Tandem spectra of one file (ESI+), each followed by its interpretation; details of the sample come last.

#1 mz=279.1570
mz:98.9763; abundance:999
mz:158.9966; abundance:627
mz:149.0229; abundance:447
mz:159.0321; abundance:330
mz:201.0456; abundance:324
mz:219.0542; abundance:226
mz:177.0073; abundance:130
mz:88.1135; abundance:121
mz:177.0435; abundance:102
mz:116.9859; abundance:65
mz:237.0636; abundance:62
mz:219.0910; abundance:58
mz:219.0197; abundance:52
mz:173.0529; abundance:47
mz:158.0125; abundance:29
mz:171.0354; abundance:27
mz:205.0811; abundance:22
Reads as calcium adduct ion (CaC10H27N2O4+). Estimated probability 0.73. Eluted at 590 s.

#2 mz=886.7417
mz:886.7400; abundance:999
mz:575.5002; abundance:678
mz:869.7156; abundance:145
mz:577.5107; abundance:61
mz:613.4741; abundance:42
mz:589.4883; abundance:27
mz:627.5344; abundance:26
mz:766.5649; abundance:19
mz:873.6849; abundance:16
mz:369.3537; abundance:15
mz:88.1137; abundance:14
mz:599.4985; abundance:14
Mass differences fit NH3 to 869.7156. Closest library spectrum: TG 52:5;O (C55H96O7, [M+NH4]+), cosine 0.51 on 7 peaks; too weak to name it. Eluted at 588 s.

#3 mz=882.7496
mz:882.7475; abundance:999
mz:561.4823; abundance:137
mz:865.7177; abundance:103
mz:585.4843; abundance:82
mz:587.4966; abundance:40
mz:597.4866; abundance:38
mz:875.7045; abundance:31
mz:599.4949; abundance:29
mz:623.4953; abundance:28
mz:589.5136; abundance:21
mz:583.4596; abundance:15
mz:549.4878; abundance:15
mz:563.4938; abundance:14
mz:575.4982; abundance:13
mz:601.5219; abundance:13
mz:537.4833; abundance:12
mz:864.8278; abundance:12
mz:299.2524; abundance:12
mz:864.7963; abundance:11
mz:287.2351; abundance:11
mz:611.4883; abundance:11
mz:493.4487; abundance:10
The ion is C56H100NO6+. Eluted at 601 s.

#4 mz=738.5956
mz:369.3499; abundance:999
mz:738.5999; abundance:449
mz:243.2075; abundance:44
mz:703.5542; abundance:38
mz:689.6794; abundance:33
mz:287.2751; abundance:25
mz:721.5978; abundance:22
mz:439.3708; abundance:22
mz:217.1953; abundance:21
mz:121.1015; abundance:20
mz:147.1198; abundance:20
Tentatively CCCCCC(O)C=CC1C(O)CC(=O)C1CC=CCCCC(=O)OC1CCC2(C)C(=CCC3C2CCC2(C)C(C(C)CCCC(C)C)CCC32)C1 or a related isomer (C47H76O5, [M+NH4]+). Estimated probability 0.51. Eluted at 602 s.
Structure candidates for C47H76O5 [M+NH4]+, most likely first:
- CCCCCC(O)C=CC1C(O)CC(=O)C1CC=CCCCC(=O)OC1CCC2(C)C(=CCC3C2CCC2(C)C(C(C)CCCC(C)C)CCC32)C1, p=0.30
- not listed, p=0.70
Assigned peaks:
- m/z 738.5999 C47H80NO5+ precursor
- m/z 369.3499 C27H45+

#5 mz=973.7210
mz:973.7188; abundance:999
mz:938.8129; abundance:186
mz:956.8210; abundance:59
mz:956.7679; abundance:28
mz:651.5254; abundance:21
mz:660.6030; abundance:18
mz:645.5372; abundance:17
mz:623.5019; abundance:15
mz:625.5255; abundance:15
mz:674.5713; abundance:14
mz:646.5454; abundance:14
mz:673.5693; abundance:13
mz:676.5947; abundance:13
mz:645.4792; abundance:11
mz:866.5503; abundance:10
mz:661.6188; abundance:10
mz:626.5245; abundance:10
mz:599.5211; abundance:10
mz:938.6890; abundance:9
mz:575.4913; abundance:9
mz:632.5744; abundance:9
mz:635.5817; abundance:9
Ion formula probably C63H98NaO6+. Another ion of the same compound would help confirm this. Eluted at 599 s.

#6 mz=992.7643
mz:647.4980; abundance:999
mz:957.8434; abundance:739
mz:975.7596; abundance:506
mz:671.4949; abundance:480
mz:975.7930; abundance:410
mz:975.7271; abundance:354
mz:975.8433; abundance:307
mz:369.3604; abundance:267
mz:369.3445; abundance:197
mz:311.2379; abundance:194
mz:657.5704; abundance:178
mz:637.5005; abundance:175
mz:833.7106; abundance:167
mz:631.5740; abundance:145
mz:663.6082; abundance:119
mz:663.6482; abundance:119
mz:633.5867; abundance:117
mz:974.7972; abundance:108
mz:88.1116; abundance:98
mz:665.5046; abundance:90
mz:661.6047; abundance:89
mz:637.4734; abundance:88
Ion formula probably C65H102NO6+. Estimated probability 0.85. Eluted at 594 s.
Assigned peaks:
- m/z 975.7596 C65H101NO5+•
- m/z 833.7106 C59H93O2+
- m/z 671.4949 C44H65NO4+•
- m/z 663.6482 C47H83O+
- m/z 663.6082 C46H79O2+
- m/z 657.5704 C42H75NO4+•
- m/z 647.4980 C43H67O4+
- m/z 637.5005 C45H65O2+
- m/z 633.5867 C44H75NO+•
- m/z 311.2379 C22H31O+

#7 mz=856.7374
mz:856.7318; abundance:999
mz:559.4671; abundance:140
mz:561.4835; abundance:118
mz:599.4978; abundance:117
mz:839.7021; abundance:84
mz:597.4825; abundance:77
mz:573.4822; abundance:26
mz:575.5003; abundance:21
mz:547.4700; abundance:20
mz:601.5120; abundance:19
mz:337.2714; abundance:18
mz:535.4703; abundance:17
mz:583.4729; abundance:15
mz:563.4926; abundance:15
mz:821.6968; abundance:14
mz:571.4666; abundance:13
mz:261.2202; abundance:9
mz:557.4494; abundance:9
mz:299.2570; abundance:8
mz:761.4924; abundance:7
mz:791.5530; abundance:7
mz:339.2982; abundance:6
The ion is C54H98NO6+. Eluted at 597 s.

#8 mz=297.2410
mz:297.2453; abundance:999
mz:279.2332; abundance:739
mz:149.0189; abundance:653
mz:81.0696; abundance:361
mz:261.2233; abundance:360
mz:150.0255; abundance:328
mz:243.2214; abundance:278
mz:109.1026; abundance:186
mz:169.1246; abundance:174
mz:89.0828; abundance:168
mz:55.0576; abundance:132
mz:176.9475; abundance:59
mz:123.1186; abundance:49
Mass differences fit H2O to 279.2332. Fragments with one fitting formula: 81.0696 C6H9+. Eluted at 594 s.

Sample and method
Organism or sample type: Rattus norvegicus
Study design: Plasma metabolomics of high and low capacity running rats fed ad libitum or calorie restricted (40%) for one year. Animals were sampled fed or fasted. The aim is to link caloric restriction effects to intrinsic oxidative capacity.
Genotype: low capacity runner
Method: reversed phase LC-QTOF
Feeding state: Fast
Material: plasma
Treatment: caloric restriction 40%
Time: 52 weeks of diet
Project: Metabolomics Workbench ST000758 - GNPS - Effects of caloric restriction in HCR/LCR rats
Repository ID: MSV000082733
